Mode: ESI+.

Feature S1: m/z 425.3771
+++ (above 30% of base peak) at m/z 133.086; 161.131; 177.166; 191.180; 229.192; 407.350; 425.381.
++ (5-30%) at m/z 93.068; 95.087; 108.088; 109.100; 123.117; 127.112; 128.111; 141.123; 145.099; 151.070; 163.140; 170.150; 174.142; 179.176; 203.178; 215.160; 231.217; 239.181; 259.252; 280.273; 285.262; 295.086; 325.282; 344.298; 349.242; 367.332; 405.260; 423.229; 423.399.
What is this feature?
Ion formula probably C30H49O+. Much of the strong signal is not assigned to this ion. RT 8.4 min.

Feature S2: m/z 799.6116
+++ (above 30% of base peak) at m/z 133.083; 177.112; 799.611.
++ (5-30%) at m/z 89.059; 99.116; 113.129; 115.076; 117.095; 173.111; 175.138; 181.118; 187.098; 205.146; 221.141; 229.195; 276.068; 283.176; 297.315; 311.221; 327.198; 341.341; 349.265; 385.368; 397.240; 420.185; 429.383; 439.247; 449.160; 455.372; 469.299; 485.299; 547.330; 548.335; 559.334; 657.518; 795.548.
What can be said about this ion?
Ion formula probably C42H87O13+. Estimated probability 0.58. RT 8.5 min.
Annotated peaks: 89.059 C4H9O2+ | 99.116 C7H15+ | 115.076 C6H11O2+ | 177.112 C8H17O4+ | 229.195 C17H25+ | 283.176 C12H27O7+ | 297.315 C20H41O+ | 311.221 C18H31O4+ | 327.198 C14H31O8+ | 341.341 C22H45O2+ | 385.368 C24H49O3+ | 469.299 C22H45O10+ | 485.299 C22H45O11+ | 547.330 C24H51O13+ | 559.334 C25H51O13+ | 799.611 C42H87O13+ (precursor)
Ranked candidates for C42H86O13 [M+H]+: CCCCCCCCCCCCCCCCCCOCCOCCOCCOCCOCCOCCOCCOCCOCCOCCOCCOCCO (0.10) | CCCCCCCCCCCCOCC(C)OCC(C)OCC(C)OCC(C)OCC(C)OCC(C)OCCOCCOCCOCCOCCOCCO (0.03) | none of these (0.87)

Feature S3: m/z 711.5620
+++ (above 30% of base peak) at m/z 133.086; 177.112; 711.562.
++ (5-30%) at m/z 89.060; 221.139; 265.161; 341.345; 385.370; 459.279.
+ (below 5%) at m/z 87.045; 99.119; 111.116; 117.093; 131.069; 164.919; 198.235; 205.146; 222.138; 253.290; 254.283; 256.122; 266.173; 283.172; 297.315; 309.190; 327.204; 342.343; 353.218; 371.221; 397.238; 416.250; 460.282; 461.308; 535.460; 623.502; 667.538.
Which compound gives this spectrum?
Ion C38H79O11+, likely [M+H]+ of C38H78O11; structure open. Class: Organooxygen compounds. Estimated probability 0.78. RT 8.5 min.
Annotated peaks: 111.116 C8H15+ | 131.069 C6H11O3+ | 253.290 C18H37+ | 297.315 C20H41O+ | 309.190 C14H29O7+ | 353.218 C16H33O8+ | 459.279 C20H43O11+ | 535.460 C30H63O7+ | 667.538 C36H75O10+ | 711.562 C38H79O11+ (precursor)
Ranked candidates for C38H78O11 [M+H]+: CCCCCCCCCCCCCCCCCCOCCOCCOCCOCCOCCOCCOCCOCCOCCOCCO (0.44) | none of these (0.56)

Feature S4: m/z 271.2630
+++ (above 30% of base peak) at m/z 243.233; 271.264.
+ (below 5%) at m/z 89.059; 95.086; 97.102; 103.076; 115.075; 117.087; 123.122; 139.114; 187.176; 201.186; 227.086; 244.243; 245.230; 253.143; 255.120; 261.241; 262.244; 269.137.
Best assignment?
Ion C17H35O2+, likely [M+H]+ of C17H34O2; structure open. A better scan would help confirm this. Estimated probability 0.92. RT 8.6 min.
Annotated peaks: 95.086 C7H11+ | 97.102 C7H13+ | 103.076 C5H11O2+ | 115.075 C6H11O2+ | 201.186 C12H25O2+ | 243.233 C15H31O2+ | 271.264 C17H35O2+ (precursor)
Ranked candidates for C17H34O2 [M+H]+: Ethyl pentadecanoate, CCCCCCCCCCCCCCC(=O)OCC (0.30) | none of these (0.70)

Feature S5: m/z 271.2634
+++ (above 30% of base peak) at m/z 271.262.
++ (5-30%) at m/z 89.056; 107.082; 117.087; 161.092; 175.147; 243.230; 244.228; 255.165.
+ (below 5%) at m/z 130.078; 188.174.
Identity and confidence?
Ion formula probably C17H35O2+. RT 8.6 min.

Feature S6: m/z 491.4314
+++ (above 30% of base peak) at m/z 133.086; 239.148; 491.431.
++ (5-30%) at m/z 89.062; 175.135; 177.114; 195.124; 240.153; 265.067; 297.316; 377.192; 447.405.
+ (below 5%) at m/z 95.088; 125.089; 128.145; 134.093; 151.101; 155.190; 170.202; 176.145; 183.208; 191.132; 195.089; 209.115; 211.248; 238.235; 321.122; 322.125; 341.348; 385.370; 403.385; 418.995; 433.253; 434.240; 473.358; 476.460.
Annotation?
Ion C28H59O6+, likely [M+H]+ of C28H58O6; structure open. A better scan would help confirm this. Estimated probability 0.91. RT 8.6 min.
Annotated peaks: 195.124 C8H19O5+ | 239.148 C10H23O6+ | 297.316 C20H41O+ | 385.370 C24H49O3+ | 447.405 C26H55O5+ | 491.431 C28H59O6+ (precursor)
Ranked candidates for C28H58O6 [M+H]+: 2-[2-[2-[2-(2-octadecoxyethoxy)ethoxy]ethoxy]ethoxy]ethanol, CCCCCCCCCCCCCCCCCCOCCOCCOCCOCCOCCO (0.42) | none of these (0.58)

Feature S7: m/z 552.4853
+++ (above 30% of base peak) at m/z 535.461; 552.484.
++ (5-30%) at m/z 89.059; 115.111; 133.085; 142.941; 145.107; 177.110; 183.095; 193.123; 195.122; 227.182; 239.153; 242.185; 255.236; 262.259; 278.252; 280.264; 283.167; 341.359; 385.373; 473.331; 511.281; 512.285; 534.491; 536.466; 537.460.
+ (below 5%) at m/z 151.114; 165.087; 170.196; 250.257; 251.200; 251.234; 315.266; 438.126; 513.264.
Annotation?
Composition C30H66NO7+; not identified further. A better scan would help confirm this. RT 8.6 min.

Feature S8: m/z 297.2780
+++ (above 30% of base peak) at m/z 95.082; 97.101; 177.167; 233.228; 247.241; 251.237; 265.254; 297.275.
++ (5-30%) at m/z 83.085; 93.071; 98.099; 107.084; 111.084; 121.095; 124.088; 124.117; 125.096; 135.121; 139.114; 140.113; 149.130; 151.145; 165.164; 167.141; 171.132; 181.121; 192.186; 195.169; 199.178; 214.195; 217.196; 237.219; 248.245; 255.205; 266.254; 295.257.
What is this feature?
Mass differences fit C2H6O to 251.237. By mass alone: 165.164 C12H21+, 97.101 C7H13+, 83.085 C6H11+. Formula: undetermined. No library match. RT 8.6 min.

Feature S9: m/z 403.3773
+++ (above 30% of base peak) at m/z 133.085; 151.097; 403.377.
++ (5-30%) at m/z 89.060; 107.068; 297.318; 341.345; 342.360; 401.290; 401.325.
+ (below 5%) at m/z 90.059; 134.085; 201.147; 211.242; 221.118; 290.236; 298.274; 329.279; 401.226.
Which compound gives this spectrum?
[M+H]+ of C24H50O4; a weak lead is 2-[2-(2-octadecoxyethoxy)ethoxy]ethanol, CCCCCCCCCCCCCCCCCCOCCOCCOCCO or something close to it. A better scan would help confirm this. Estimated probability 0.64. RT 8.6 min.
Annotated peaks: 151.097 C6H15O4+ | 201.147 C11H21O3+ | 403.377 C24H51O4+ (precursor)
Ranked candidates for C24H50O4 [M+H]+: 2-[2-(2-octadecoxyethoxy)ethoxy]ethanol, CCCCCCCCCCCCCCCCCCOCCOCCOCCO (0.64) | none of these (0.36)

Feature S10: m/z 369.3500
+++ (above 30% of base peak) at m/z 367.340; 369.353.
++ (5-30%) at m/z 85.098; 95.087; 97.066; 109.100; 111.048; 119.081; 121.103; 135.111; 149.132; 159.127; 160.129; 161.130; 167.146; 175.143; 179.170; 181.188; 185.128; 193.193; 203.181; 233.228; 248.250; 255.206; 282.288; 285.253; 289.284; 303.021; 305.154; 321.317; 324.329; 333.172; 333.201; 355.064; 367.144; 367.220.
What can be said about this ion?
Composition C27H45+; not identified further. A better scan would help confirm this. Much of the strong signal is not assigned to this ion. RT 8.6 min.

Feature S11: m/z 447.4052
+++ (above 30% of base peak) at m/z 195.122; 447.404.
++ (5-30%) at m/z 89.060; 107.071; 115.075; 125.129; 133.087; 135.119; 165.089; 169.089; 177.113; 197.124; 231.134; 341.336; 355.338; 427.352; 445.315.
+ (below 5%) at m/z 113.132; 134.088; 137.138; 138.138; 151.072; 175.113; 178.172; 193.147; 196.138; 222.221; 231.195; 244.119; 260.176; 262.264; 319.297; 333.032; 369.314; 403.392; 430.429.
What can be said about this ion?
Ion C26H55O5+, likely [M+H]+ of C26H54O5; structure open. A better scan would help confirm this. Estimated probability 0.83. RT 8.6 min.
Annotated peaks: 107.071 C4H11O3+ | 113.132 C8H17+ | 115.075 C6H11O2+ | 195.122 C8H19O5+ | 231.195 C13H27O3+ | 447.404 C26H55O5+ (precursor)
Ranked candidates for C26H54O5 [M+H]+: 2-[2-[2-(2-octadecoxyethoxy)ethoxy]ethoxy]ethanol, CCCCCCCCCCCCCCCCCCOCCOCCOCCOCCO (0.31) | 1-[2-[2-[2-(2-octoxyethoxy)ethoxy]ethoxy]ethoxy]decane, CCCCCCCCCCOCCOCCOCCOCCOCCCCCCCC (0.05) | 1-[2-[2-[2-(2-hexoxyethoxy)ethoxy]ethoxy]ethoxy]dodecane, CCCCCCCCCCCCOCCOCCOCCOCCOCCCCCC (0.05) | 1-[2-[2-[2-(2-pentoxyethoxy)ethoxy]ethoxy]ethoxy]tridecane, CCCCCCCCCCCCCOCCOCCOCCOCCOCCCCC (0.04) | none of these (0.55)

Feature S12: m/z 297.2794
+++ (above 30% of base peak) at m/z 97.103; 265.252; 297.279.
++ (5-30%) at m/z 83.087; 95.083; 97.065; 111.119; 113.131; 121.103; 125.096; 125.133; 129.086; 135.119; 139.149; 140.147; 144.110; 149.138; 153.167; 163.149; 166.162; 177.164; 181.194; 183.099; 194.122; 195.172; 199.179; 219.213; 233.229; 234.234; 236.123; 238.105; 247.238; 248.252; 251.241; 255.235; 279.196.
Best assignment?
Ion formula probably C19H37O2+. RT 8.7 min.

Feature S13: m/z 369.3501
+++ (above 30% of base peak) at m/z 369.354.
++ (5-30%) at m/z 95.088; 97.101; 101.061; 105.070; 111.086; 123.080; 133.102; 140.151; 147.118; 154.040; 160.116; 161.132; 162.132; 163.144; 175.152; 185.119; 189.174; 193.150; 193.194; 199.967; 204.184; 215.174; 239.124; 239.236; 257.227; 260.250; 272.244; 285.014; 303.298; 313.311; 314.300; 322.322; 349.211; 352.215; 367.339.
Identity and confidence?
Composition C27H45+; not identified further. A better scan would help confirm this. RT 8.7 min.

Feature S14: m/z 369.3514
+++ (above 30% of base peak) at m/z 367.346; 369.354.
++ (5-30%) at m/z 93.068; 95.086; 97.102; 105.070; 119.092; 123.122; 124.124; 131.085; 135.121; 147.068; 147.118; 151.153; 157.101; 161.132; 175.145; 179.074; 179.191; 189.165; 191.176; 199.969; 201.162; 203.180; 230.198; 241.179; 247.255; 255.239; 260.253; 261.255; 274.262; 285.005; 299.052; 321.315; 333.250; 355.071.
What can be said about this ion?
Ion formula probably C27H45+. A better scan would help confirm this. RT 8.7 min.

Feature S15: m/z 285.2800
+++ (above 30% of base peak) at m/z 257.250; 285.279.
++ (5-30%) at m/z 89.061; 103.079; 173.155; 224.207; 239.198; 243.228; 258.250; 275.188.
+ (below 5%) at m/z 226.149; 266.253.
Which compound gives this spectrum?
Composition C18H37O2+; not identified further. A better scan would help confirm this. RT 8.8 min.

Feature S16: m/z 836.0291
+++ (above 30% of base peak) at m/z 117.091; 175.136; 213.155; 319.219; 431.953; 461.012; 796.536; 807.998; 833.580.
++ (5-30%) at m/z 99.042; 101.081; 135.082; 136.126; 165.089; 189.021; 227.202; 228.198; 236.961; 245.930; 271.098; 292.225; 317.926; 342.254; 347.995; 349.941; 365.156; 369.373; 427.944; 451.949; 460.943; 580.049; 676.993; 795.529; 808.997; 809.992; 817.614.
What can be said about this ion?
Mass differences fit C2H4 to 807.998. By mass alone: 101.081 C3H9N4+. Formula: undetermined. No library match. RT 8.8 min.

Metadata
Source: Homo sapiens
MS platform: maXis
Preparation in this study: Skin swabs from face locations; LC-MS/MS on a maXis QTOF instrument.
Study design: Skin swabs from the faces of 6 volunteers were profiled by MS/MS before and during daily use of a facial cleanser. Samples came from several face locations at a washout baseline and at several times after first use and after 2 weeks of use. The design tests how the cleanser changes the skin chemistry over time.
Treatment: Colgate facial cleanser
Time: day 14, 4 hours after use
Material: facial skin swab
Data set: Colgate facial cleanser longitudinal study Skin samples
Tags: Facial cleanser, skin, temporal
MassIVE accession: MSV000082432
